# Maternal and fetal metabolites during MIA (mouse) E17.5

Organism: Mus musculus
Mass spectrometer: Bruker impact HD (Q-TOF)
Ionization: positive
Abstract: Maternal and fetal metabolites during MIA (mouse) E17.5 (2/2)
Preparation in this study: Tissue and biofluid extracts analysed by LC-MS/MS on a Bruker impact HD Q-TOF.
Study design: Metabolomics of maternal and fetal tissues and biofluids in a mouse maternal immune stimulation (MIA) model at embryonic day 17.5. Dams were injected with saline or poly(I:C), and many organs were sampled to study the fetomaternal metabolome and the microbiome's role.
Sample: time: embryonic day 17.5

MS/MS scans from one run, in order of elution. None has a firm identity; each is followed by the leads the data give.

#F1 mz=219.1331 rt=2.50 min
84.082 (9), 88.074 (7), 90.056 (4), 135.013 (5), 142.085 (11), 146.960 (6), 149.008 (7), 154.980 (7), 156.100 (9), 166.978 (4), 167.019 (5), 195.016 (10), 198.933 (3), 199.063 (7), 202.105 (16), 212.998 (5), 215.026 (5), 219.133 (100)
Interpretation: Tentative composition C9H19N2O4+.

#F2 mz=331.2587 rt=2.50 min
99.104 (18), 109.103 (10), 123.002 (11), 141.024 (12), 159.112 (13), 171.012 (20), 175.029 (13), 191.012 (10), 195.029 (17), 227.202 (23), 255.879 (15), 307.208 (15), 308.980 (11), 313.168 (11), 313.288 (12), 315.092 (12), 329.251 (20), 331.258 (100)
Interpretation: Ion formula C17H35N2O4+; adduct and structure open. A better scan would help confirm this.

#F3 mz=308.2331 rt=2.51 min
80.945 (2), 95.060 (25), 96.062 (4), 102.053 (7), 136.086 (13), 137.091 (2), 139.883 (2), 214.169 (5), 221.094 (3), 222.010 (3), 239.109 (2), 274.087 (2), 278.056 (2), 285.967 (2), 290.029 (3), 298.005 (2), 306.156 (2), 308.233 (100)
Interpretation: Formula candidates: C17H30N3O2+ (36% of fragment height).
